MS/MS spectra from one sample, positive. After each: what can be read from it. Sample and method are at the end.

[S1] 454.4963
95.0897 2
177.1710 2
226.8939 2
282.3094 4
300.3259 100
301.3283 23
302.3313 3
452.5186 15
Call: Tentative composition C30H64NO+. Confidence 0.81. Elutes at 9.5 min.

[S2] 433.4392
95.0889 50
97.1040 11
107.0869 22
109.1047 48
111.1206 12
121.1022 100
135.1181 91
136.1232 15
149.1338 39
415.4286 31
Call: Tentative composition C30H57O+. Confidence 0.65. Elutes at 9.6 min.

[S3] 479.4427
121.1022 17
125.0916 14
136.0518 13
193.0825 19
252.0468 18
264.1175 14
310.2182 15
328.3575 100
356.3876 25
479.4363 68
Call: Small ions: 121.1022 C9H13+. Elutes at 9.0 min.

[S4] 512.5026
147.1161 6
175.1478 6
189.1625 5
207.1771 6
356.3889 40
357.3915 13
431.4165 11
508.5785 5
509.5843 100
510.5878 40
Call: Tentative composition C32H66NO3+. Some main peaks are unassigned, so the spectrum may be mixed. Elutes at 9.4 min.

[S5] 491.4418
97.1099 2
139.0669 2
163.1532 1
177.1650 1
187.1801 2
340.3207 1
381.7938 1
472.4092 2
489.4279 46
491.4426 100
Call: Tentative composition C30H60NaO3+. Elutes at 9.6 min.

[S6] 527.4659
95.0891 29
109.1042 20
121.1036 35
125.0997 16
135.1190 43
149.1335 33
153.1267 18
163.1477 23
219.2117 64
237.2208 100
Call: Ion formula C32H63O5+; adduct and structure open. A better scan would help confirm this. Elutes at 8.7 min.

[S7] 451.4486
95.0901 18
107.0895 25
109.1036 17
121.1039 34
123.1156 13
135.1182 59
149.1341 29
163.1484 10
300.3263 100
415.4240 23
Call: Tentative composition C30H59O2+. A better scan would help confirm this. Some main peaks are unassigned, so the spectrum may be mixed. Elutes at 9.5 min.

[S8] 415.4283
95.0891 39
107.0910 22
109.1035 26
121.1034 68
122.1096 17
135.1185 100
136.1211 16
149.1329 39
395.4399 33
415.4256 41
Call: Tentative composition C30H55+. May be an in-source fragment. Some main peaks are unassigned, so the spectrum may be mixed. Elutes at 9.6 min.

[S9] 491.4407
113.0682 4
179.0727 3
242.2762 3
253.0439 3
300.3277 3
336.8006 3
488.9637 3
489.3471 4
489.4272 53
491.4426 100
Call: Tentative composition C30H60NaO3+. A better scan would help confirm this. Elutes at 9.5 min.

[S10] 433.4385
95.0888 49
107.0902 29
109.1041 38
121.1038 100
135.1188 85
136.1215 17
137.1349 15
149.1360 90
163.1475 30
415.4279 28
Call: Tentative composition C30H57O+. Some main peaks are unassigned, so the spectrum may be mixed. Elutes at 9.5 min.

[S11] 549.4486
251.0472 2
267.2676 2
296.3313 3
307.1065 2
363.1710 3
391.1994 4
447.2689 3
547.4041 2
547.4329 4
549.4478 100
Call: Ion formula C32H62NaO5+; adduct and structure open. This ion alone may not settle the call. Elutes at 8.7 min.

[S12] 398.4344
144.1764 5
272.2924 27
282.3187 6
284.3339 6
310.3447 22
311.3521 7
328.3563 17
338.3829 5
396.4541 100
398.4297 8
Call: Tentative composition C26H56NO+. A better scan would help confirm this. Some main peaks are unassigned, so the spectrum may be mixed. Elutes at 9.5 min.

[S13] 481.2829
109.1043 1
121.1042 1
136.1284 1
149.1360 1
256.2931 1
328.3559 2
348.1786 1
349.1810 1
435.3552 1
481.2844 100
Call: Ion formula C28H43NaO3P+; adduct and structure open. This ion alone may not settle the call. Elutes at 8.5 min.

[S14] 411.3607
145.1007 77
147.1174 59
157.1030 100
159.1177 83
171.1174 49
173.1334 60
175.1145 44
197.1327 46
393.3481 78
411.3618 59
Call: Ion formula C29H47O+; adduct and structure open. Elutes at 8.7 min.

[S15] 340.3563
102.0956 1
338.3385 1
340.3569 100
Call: Ion formula C22H46NO+; adduct and structure open. A better scan would help confirm this. Elutes at 9.2 min.

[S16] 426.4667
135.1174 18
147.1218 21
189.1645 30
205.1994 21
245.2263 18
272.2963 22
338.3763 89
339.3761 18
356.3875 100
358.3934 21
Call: Tentative composition C28H60NO+. Elutes at 9.0 min.

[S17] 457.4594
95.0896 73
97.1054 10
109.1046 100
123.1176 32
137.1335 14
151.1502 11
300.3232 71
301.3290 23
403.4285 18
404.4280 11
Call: Tentative composition C29H61O3+. A better scan would help confirm this. Some main peaks are unassigned, so the spectrum may be mixed. Elutes at 9.2 min.

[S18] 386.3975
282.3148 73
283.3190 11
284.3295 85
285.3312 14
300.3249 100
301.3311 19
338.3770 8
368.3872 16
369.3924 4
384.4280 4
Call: Tentative composition C24H52NO2+. This ion alone may not settle the call. Elutes at 9.4 min.

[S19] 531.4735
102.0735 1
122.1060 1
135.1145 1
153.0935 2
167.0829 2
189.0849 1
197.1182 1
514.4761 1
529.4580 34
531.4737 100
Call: Ranked ion formulas (unconfirmed): C30H63N2O5+ 0.08. Elutes at 9.6 min.

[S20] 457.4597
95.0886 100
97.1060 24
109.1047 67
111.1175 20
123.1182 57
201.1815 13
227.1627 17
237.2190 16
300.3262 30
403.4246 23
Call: C29H61O3+; most likely C29H60O3 as [M+H]+. No structure assigned. Some main peaks are unassigned, so the spectrum may be mixed. Elutes at 9.1 min.

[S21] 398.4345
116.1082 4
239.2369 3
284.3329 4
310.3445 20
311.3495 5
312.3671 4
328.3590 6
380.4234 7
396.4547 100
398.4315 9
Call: Tentative composition C26H56NO+. A better scan would help confirm this. Some main peaks are unassigned, so the spectrum may be mixed. Elutes at 9.4 min.

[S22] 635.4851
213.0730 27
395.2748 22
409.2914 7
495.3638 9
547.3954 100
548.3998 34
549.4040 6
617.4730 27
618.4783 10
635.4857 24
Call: Ranked ion formulas (unconfirmed): C33H67N2O9+ 0.27. Elutes at 8.8 min.

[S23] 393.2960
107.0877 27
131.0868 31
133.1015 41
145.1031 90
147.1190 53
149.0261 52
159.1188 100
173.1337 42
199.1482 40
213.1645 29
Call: Tentative composition C22H42NaO4+. A better scan would help confirm this. Some main peaks are unassigned, so the spectrum may be mixed. Elutes at 8.4 min.

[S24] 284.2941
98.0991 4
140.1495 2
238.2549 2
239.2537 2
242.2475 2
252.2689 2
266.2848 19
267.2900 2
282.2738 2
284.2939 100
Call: Ranked ion formulas (unconfirmed): C18H38NO+ 0.92. Top candidate: [M+H]+ of C18H37NO. Losses from the precursor: H2O to 266.2848, CH4O to 252.2689, C2H6O to 238.2549. Elutes at 8.5 min.

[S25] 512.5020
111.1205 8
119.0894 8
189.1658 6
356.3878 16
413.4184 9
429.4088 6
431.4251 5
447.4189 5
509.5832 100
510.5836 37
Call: C32H66NO3+; most likely C32H62O3 as [M+NH4]+. No structure assigned. Some main peaks are unassigned, so the spectrum may be mixed. Elutes at 9.4 min.

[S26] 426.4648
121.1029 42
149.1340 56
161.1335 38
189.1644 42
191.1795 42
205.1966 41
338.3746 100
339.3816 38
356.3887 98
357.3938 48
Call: Tentative composition C28H60NO+. A better scan would help confirm this. Elutes at 9.0 min.

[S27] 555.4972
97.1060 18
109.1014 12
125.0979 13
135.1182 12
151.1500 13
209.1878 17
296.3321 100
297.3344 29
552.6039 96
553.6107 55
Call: Small ions: 135.1182 C10H15+, 109.1014 C8H13+. Elutes at 8.6 min.

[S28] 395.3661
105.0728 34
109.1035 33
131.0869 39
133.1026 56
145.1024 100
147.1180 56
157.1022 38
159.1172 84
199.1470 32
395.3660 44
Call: Tentative composition C29H47+. Confidence 0.88. Elutes at 8.5 min.
Possible structures (probability): 0.19 Ikshusterol, CCC(CCC(C)C1CCC2C3C(O)C=C4CC(O)CCC4(C)C3CCC12C)C(C)C as [M+H-2H2O]+ | 0.04 Stigmast-4-ene-3,6-diol, CCC(CCC(C)C1CCC2C3CC(O)C4=CC(O)CCC4(C)C3CCC12C)C(C)C as [M+H-2H2O]+ | 0.04 CCC(CCC(C)C1CCC2C3C=CC4=CC=CCC4(C)C3CCC12C)C(C)C as [M+H]+ | 0.73 something else

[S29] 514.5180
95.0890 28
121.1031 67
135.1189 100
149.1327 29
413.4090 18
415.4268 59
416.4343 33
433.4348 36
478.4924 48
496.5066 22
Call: Small ions: 149.1327 C11H17+. Elutes at 9.6 min.

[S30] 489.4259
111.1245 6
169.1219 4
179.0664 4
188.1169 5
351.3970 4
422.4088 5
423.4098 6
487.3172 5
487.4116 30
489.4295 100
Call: Tentative composition C30H58NaO3+. This ion alone may not settle the call. Elutes at 9.4 min.

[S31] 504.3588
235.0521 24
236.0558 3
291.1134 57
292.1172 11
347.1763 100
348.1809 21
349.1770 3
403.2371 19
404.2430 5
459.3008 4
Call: Tentative composition C30H51NO3P+. A better scan would help confirm this. Elutes at 8.5 min.

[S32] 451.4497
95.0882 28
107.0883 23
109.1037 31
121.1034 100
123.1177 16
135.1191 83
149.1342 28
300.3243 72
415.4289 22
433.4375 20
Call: Tentative composition C30H59O2+. A better scan would help confirm this. Some main peaks are unassigned, so the spectrum may be mixed. Elutes at 9.6 min.

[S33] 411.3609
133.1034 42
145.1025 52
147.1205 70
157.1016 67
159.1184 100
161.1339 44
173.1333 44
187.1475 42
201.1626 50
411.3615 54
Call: Ion formula C29H47O+; adduct and structure open. A better scan would help confirm this. Elutes at 8.6 min.

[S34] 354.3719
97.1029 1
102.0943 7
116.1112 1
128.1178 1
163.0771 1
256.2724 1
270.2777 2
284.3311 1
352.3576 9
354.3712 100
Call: No confident match or formula. Elutes at 9.1 min.

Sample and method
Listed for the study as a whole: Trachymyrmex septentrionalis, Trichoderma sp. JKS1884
Instrument: maXis
Study design: Fungus gardens of the fungus-growing ant Trachymyrmex septentrionalis were treated with Trichoderma sp. JKS1884 or PBS control or left untreated (dry), with or without ants. Fungus garden and ant extracts were sampled at day 0, 2 and 4 to follow metabolite changes during colonization.
Treatment: untreated (dry)
Extract: dichloromethane:methanol 2:1
Time: day 4
Material: fungus garden
Dataset: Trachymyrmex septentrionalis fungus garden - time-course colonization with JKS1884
